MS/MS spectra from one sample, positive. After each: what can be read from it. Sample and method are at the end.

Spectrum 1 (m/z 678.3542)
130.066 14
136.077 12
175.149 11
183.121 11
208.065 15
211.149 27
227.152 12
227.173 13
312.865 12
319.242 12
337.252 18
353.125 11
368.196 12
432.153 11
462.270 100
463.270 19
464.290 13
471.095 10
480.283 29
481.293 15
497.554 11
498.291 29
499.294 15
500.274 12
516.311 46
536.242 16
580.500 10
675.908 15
Tentative composition C32H56NO12S+. (p = 0.59). tR 214 s.
Ranked candidates for C32H55NO12S [M+H]+: CC(CCC(=O)NCCS(=O)(=O)O)C1CCC2C3C(O)CC4CC(OC5OC(CO)C(O)C(O)C5O)CCC4(C)C3CC(O)C12C: 0.35; none of these: 0.65
Assigned peaks: 498.291 = C26H44NO6S+; 481.293 = C30H41O5+; 462.270 = C22H40NO9+; 368.196 = C15H30NO9+; 337.252 = C24H33O+; 319.242 = C24H31+; 211.149 = C16H19+; 208.065 = C7H14NO4S+; 183.121 = C11H19S+; 175.149 = C13H19+; 136.077 = C8H10NO+; 130.066 = C9H8N+

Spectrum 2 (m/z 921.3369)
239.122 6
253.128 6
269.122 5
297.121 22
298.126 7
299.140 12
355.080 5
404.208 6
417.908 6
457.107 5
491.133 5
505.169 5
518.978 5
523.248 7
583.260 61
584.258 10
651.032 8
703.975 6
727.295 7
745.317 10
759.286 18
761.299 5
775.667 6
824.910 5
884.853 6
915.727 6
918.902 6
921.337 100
Tentative composition C42H58NaO21+. This scan alone may not settle the call. (p = 0.74). tR 234 s.
Assigned peaks: 921.337 = C42H58NaO21+ precursor; 759.286 = C36H48NaO16+; 299.140 = C20H20NaO+; 297.121 = C11H21O9+; 269.122 = C10H21O8+; 253.128 = C10H21O7+

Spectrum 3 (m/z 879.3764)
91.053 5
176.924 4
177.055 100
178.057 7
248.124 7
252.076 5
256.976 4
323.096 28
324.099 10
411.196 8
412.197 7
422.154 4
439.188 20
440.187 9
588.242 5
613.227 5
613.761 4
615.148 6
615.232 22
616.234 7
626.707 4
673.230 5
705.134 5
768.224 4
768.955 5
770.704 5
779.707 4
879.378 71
Tentative composition C48H55N4O12+. This scan alone may not settle the call. (p = 0.72). tR 229 s.
Assigned peaks: 879.378 = C48H55N4O12+ precursor; 615.148 = C33H27O12+; 256.976 = C5H5O12+; 252.076 = C14H10N3O2+; 248.124 = C9H18N3O5+; 177.055 = C10H9O3+; 91.053 = C7H7+

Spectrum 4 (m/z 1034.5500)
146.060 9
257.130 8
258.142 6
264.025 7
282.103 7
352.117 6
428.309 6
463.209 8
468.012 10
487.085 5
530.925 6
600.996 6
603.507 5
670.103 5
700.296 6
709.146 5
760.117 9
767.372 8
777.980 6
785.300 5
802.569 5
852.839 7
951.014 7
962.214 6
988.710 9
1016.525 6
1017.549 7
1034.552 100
Tentative composition C50H84NO21+. This scan alone may not settle the call. (p = 0.79). tR 210 s.
Assigned peaks: 1034.552 = C50H84NO21+ precursor; 802.569 = C43H80NO12+; 767.372 = C35H59O18+

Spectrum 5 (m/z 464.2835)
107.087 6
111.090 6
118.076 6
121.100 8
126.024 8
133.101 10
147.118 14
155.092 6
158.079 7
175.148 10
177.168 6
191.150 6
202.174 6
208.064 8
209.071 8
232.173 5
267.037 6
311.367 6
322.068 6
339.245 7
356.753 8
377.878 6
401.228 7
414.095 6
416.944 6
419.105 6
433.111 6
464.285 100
Tentative composition C26H42NO4S+. This scan alone may not settle the call. tR 216 s.

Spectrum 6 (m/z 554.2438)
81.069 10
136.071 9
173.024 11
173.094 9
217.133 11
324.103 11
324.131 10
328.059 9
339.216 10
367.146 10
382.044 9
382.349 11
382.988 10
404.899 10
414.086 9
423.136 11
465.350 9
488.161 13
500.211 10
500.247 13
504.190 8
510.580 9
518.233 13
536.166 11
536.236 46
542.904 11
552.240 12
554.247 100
Ranked ion formulas (unconfirmed): C34H37NO4P+, score 0.42; C23H40NO14+, score 0.28; C30H36NO9+, score 0.25. Mass differences fit H2O to 536.236, 3 H2O to 500.211. tR 218 s.

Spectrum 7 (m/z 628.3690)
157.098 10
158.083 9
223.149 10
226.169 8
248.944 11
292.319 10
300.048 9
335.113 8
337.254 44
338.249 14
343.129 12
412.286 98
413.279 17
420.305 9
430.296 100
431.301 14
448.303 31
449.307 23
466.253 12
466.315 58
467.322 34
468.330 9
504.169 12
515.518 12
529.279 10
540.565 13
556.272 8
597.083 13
Tentative composition C32H54NO11+. (p = 0.66). tR 231 s.
Ranked candidates for C32H53NO11 [M+H]+: CC(CCC(=O)NCC(=O)O)C1CCC2C3C(O)CC4CC(OC5OC(CO)C(O)C(O)C5O)CCC4(C)C3CC(O)C12C (in silico): 0.12; none of these: 0.88
Assigned peaks: 556.272 = C27H42NO11+; 529.279 = C30H41O8+; 468.330 = C26H46NO6+; 466.315 = C26H44NO6+; 449.307 = C30H41O3+; 448.303 = C26H42NO5+; 430.296 = C26H40NO4+; 338.249 = C23H32NO+; 337.254 = C24H33O+; 335.113 = C17H19O7+; 223.149 = C17H19+; 158.083 = C7H12NO3+

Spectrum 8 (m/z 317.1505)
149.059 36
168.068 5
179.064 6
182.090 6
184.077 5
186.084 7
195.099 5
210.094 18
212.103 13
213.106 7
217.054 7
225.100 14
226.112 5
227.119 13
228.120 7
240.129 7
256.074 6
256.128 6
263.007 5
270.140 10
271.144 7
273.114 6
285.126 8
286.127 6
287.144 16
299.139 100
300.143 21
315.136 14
C17H21N2O4+; most likely C17H20N2O4 as [M+H]+. No structure assigned. This scan alone may not settle the call. (p = 0.73). tR 223 s.
Assigned peaks: 299.139 = C17H19N2O3+; 285.126 = C16H17N2O3+; 273.114 = C16H17O4+; 271.144 = C16H19N2O2+; 227.119 = C14H15N2O+; 210.094 = C14H12NO+; 184.077 = C12H10NO+; 149.059 = C9H9O2+

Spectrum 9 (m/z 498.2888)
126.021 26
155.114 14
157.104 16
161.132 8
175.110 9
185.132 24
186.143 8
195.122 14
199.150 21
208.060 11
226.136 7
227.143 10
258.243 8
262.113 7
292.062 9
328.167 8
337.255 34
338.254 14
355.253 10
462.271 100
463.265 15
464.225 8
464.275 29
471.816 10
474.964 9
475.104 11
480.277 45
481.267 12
Tentative composition C26H44NO6S+. Class: Steroids and steroid derivatives. (p = 0.85). tR 226 s.
Assigned peaks: 481.267 = C26H41O6S+; 480.277 = C26H42NO5S+; 462.271 = C26H40NO4S+; 262.113 = C11H20NO4S+; 258.243 = C15H32NO2+; 227.143 = C16H19O+; 208.060 = C10H10NO4+; 199.150 = C15H19+; 185.132 = C14H17+; 175.110 = C12H15O+; 161.132 = C12H17+; 157.104 = C9H17S+

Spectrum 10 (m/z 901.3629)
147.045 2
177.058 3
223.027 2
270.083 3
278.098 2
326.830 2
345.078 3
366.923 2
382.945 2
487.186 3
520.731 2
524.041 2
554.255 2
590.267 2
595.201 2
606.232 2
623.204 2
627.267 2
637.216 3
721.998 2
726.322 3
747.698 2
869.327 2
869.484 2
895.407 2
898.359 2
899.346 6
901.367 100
Tentative composition C48H54N4NaO12+. Another ion of the same compound would help confirm this. (p = 0.72). tR 229 s.
Assigned peaks: 901.367 = C48H54N4NaO12+ precursor; 147.045 = C9H7O2+

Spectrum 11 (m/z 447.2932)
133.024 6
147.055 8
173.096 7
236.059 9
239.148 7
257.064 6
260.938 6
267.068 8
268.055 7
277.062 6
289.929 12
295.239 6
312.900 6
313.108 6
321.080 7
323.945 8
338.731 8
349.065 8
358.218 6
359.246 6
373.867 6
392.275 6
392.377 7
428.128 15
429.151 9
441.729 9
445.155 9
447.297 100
Tentative composition C21H44NaO8+. Another ion of the same compound would help confirm this. tR 235 s.

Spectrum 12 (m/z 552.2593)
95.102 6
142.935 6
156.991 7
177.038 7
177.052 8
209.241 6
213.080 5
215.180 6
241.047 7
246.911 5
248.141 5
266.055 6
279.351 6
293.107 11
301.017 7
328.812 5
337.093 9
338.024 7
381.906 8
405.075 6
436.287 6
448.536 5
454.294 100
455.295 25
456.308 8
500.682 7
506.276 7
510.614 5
Tentative composition C26H43NNaO8S+. Another ion of the same compound would help confirm this. (p = 0.75). tR 242 s.
Assigned peaks: 506.276 = C25H41NNaO8+; 456.308 = C26H43NNaO4+; 454.294 = C26H41NNaO4+; 213.080 = C7H17O5S+; 177.052 = C8H10NaO3+

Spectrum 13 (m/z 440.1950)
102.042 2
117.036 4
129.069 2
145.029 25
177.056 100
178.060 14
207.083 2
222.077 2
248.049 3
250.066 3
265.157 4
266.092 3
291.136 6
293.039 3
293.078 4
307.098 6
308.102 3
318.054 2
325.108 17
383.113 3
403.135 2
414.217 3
Tentative composition C21H30NO9+. This scan alone may not settle the call. (p = 0.78). tR 246 s.
Assigned peaks: 325.108 = C19H17O5+; 307.098 = C19H15O4+; 293.078 = C18H13O4+; 291.136 = C20H19O2+; 177.056 = C10H9O3+; 145.029 = C9H5O2+

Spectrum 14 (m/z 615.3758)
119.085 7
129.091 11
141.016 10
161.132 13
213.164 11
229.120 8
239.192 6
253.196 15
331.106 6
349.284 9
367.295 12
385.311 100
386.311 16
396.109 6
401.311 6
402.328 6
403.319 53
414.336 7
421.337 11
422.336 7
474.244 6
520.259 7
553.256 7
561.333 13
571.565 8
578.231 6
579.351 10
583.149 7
Tentative composition C32H55O11+. Class: Steroids and steroid derivatives. (p = 0.59). tR 246 s.
Assigned peaks: 579.351 = C32H51O9+; 561.333 = C28H49O11+; 421.337 = C26H45O4+; 403.319 = C26H43O3+; 385.311 = C26H41O2+; 331.106 = C14H19O9+; 253.196 = C19H25+; 213.164 = C16H21+; 161.132 = C12H17+; 129.091 = C7H13O2+; 119.085 = C9H11+

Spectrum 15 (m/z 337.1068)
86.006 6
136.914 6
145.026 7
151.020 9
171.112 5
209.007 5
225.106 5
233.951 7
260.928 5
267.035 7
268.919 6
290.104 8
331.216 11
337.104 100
Tentative composition C18H18NaO5+. Another ion of the same compound would help confirm this. tR 220 s.

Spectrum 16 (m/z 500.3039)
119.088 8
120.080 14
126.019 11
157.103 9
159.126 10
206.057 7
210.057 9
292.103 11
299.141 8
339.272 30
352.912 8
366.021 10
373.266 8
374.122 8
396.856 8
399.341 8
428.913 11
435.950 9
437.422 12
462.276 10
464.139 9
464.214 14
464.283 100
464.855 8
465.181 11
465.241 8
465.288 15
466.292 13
Tentative composition C26H46NO6S+. Class: Steroids and steroid derivatives. (p = 0.66). tR 232 s.
Ranked candidates for C26H45NO6S [M+H]+: Taurodeoxycholic acid, CC(CCC(=O)NCCS(=O)(=O)O)C1CCC2C3CCC4CC(O)CCC4(C)C3CC(O)C12C: 0.18; Taurochenodeoxycholic acid, CC(CCC(=O)NCCS(=O)(=O)O)C1CCC2C3C(O)CC4CC(O)CCC4(C)C3CCC12C: 0.05; none of these: 0.77
Assigned peaks: 464.283 = C26H42NO4S+; 157.103 = C12H13+; 126.019 = C5H4NO3+; 120.080 = C8H10N+; 119.088 = C6H15S+

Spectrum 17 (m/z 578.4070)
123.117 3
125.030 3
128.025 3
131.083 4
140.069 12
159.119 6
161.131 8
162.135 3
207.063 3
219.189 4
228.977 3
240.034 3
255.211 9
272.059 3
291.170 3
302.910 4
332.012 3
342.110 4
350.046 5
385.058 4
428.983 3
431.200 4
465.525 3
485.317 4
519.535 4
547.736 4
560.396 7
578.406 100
Tentative composition C33H56NO7+. This scan alone may not settle the call. tR 209 s.

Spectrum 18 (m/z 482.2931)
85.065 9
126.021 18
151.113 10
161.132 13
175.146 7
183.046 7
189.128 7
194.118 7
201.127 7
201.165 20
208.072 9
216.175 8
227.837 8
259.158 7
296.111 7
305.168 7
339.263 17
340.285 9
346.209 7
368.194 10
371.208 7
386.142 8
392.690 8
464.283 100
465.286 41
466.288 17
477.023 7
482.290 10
Mass differences fit H2O to 464.283. tR 215 s.

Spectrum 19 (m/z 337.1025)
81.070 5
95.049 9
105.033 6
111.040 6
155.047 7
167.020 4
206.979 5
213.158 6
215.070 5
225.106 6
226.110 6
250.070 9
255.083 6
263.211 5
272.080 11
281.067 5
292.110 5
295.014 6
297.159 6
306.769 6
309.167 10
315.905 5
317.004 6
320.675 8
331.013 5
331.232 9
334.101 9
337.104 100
Tentative composition C18H18NaO5+. Another ion of the same compound would help confirm this. tR 233 s.

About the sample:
Organism: Homo sapiens
Mass spectrometer: impact
Study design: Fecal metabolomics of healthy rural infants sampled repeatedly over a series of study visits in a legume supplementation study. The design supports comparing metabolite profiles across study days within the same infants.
Material: feces
Time: day 12
Clinical group: healthy
Extract: ethanol-water (9:1)
Method: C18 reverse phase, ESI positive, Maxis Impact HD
Project: Malawi Legume Study
Tags: Stool, metabolomics
